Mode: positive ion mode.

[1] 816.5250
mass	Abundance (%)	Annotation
816.5198	100	precursor
799.5535	7
784.5771	15
758.4324	5
757.4385	24
633.4449	15	C34H66O8P+
355.2214	7	C16H36O6P+
185.0759	11
184.0722	70	C5H15NO4P+
86.0940	6
Call: Ion C39H79NO14P+, likely [M+H]+ of C39H78NO14P; structure open. Estimated probability 0.74.
Structure candidates for C39H78NO14P [M+H]+, most likely first: CCCCCCCCCCCCCCCCCC(=O)OC(COC(=O)COCCOCCOCCOCCOCCOC)COP(=O)([O-])OCC[N+](C)(C)C, p=0.38; something else, p=0.62

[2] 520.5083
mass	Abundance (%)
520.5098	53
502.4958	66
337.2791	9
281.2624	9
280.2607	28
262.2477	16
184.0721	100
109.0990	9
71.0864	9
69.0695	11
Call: Losses from the precursor: H2O to 502.4958. By mass alone: 71.0864 C5H11+, 69.0695 C5H9+. No confident formula. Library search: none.

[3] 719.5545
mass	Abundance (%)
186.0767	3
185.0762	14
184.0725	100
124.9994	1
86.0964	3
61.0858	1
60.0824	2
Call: Ranked ion formulas (unconfirmed): C40H76N2NaO7+ (88% of fragment height). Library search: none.

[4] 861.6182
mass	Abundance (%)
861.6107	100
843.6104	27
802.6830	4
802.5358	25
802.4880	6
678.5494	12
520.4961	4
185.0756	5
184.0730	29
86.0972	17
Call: Losses from the precursor: H2O to 843.6104. By mass alone: 86.0972 C5H12N+. No confident formula. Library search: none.

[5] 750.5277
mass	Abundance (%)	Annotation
610.4861	13
609.4875	100
392.2893	8	C20H43NO4P+
359.2578	10	C23H35O3+
253.1885	7
189.1567	6
184.0726	64	C5H15NO4P+
91.0530	6	C7H7+
71.0865	6	C5H11+
44.0491	8	C2H6N+
Call: Tentative composition C39H77NO10P+. Estimated probability 0.57.

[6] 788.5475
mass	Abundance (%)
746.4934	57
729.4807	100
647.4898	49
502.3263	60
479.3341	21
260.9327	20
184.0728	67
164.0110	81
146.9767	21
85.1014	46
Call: By mass alone: 85.1014 C6H13+. No confident formula. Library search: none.

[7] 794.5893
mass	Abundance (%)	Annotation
654.5587	20	C39H77NO4P+
653.5481	85	C36H78O7P+
511.2870	3
446.3005	3
341.3004	4
235.1426	3
215.1058	2
185.0767	3
184.0718	100	C5H15NO4P+
44.0499	3
Call: Tentative composition C42H85NO10P+. Likely class: Glycerophospholipids. Estimated probability 0.65.

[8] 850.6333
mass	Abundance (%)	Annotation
850.6359	58	precursor
818.6624	2
791.5008	8
667.5782	3
665.5614	4
587.8535	3
569.3276	5
547.4819	4	C32H68O4P+
267.1421	15
184.0719	100	C5H15NO4P+
Call: Tentative composition C49H89NO8P+. Estimated probability 0.79.

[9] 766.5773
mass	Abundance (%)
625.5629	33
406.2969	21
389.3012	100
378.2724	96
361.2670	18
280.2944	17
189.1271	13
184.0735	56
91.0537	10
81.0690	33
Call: Ion formula C44H81NO7P+; adduct and structure open.

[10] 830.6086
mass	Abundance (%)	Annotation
830.6023	14	precursor
689.5790	4
668.6522	44
650.6398	9
446.3389	27
386.2719	6
385.2731	42
185.0748	9
184.0722	100	C5H15NO4P+
109.1013	7	C8H13+
Call: Tentative composition C49H85NO7P+. Estimated probability 0.81.

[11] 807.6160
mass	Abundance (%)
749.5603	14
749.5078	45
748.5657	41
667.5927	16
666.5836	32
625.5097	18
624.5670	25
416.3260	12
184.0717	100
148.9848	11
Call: No confident formula. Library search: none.

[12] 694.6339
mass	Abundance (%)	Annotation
659.2432	7
430.1872	6
394.4041	7	C26H52NO+
336.1707	11
332.1207	6
226.0640	7
184.0736	8
100.1115	100
55.0540	11	C4H7+
44.0498	8
Call: Tentative composition C43H84NO5+. Estimated probability 0.81.

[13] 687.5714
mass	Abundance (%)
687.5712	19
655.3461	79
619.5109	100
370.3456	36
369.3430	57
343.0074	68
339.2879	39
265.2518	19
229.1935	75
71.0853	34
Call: Losses from the precursor: C5H8 to 619.5109. By mass alone: 71.0853 C5H11+. No confident formula. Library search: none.

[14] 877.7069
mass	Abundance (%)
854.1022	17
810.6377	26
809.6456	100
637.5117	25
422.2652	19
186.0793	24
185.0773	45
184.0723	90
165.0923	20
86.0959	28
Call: Losses from the precursor: C5H8 to 809.6456. By mass alone: 86.0959 C5H12N+. No confident formula. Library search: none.

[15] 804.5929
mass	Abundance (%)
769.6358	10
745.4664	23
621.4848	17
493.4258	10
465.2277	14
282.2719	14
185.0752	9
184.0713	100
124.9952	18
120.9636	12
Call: Ion formula C47H83NO7P+; adduct and structure open.

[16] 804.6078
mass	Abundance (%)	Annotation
745.4723	13
719.4805	12
621.4847	9	C34H70O7P+
569.4516	8	C30H66O7P+
186.0772	17	C8H12NO4+
185.0755	29
184.0743	100
133.0668	10
86.0963	19	C5H12N+
40.0305	20
Call: A weak lead: PC 36:1;O, C44H86NO9P, [M+H]+. Estimated probability 0.62.

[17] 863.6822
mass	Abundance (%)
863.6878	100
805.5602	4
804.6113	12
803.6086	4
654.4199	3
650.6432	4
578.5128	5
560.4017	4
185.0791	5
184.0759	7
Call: Losses from the precursor: C3H9N to 804.6113. No confident formula. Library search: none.

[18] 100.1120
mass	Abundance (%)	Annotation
100.1099	6
82.0641	25
72.9370	100
72.0800	52	C4H10N+ (loss of C2H4)
71.9499	18
71.9292	6
55.9355	12
55.0545	55	C4H7+ (loss of C2H7N)
44.0497	57	C2H6N+ (loss of C4H8)
41.0380	48	C3H5+ (loss of C3H9N)
Call: Ion C6H14N+, likely [M+H]+ of C6H13N; structure open. Estimated probability 0.94.
Structure candidates for C6H13N [M+H]+, most likely first: CC1CCCCN1, p=0.23; 4-Methylpiperidine, CC1CCNCC1, p=0.06; Hexamethyleneimine, C1CCCNCC1, p=0.05; Cyclohexylamine, NC1CCCCC1, p=0.05; something else, p=0.61

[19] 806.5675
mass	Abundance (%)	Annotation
806.5706	100	precursor
763.5316	7	C44H76O8P+ (loss of C2H5N)
747.4812	25
623.4998	16
381.2882	8	C22H39NO4+•
186.0761	14	C8H12NO4+
185.0744	24
184.0720	49	C5H15NO4P+
164.0064	9
81.0697	15	C6H9+
Call: Ion C46H81NO8P+, likely [M+H-H2O]+ of C46H82NO9P; structure open. Estimated probability 0.74.

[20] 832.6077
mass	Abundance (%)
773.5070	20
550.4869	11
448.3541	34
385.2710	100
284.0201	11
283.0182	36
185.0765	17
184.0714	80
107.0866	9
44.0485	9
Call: By mass alone: 107.0866 C8H11+, 44.0485 C2H6N+. No confident formula. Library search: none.

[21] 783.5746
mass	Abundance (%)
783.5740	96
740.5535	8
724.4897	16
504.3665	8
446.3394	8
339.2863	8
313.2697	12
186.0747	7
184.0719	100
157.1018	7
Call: By mass alone: 157.1018 C12H13+. No confident formula. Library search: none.

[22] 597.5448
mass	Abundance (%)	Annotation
579.5331	100	C37H71O4+ (loss of H2O)
341.3037	25	C21H41O3+
326.2126	15
313.2689	21
267.2610	21
139.1478	20	C10H19+
137.1336	16
117.0711	22
109.0994	26
57.0700	15	C4H9+
Call: Ion C37H73O5+, likely [M+H]+ of C37H72O5; structure open. Estimated probability 0.75.

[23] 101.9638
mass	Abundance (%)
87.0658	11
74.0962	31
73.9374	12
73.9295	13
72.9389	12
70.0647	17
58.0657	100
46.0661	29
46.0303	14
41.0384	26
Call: No confident formula. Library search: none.

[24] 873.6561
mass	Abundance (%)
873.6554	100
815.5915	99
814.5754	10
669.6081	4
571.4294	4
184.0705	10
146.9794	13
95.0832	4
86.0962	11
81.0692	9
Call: By mass alone: 86.0962 C5H12N+, 81.0692 C6H9+. No confident formula. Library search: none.

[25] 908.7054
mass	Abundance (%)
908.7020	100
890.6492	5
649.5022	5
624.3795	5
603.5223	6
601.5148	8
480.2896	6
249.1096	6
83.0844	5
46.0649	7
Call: By mass alone: 83.0844 C6H11+, 46.0649 C2H8N+. No confident formula. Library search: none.

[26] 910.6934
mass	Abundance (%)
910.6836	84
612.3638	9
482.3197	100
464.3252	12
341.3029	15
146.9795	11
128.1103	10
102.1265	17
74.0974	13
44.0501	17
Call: By mass alone: 102.1265 C6H16N+, 74.0974 C4H12N+, 44.0501 C2H6N+. No confident formula. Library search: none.

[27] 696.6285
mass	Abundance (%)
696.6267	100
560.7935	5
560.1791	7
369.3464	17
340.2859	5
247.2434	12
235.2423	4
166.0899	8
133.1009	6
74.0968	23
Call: By mass alone: 133.1009 C10H13+, 74.0968 C4H12N+. No confident formula. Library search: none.

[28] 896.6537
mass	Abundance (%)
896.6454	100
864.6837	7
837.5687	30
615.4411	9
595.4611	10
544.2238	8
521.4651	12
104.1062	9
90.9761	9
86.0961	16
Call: By mass alone: 104.1062 C5H14NO+, 86.0961 C5H12N+. Possible markers: 104.1062 (choline), 86.0961 (leucine or isoleucine immonium). No confident formula. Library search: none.

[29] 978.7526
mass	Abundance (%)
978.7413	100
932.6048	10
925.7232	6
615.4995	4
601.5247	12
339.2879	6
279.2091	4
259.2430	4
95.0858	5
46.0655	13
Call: By mass alone: 95.0858 C7H11+, 46.0655 C2H8N+. No confident formula. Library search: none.

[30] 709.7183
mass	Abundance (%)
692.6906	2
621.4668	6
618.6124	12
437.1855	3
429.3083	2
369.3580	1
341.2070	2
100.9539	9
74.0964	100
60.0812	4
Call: By mass alone: 74.0964 C4H12N+. Ranked ion formulas (unconfirmed): C45H93N2O3+ (48% of fragment height). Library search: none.

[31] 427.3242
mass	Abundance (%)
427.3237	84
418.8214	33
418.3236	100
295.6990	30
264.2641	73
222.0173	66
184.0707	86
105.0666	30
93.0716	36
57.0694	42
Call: By mass alone: 57.0694 C4H9+. No confident formula. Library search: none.

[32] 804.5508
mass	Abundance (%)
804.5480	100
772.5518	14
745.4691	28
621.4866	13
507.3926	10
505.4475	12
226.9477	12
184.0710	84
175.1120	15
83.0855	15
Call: Tentative composition C46H79NO8P+.

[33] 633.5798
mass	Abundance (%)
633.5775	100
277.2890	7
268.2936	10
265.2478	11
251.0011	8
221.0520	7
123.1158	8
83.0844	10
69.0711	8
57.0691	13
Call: Tentative composition C41H77O4+.

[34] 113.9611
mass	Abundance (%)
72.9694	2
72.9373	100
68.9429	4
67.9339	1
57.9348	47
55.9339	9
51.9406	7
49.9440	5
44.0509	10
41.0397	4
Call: Likely inorganic or metal-containing ion. Estimated probability 0.80.

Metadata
Organism or sample type: Homo sapiens
MS platform: 6545 Q-TOF LC/MS
Project: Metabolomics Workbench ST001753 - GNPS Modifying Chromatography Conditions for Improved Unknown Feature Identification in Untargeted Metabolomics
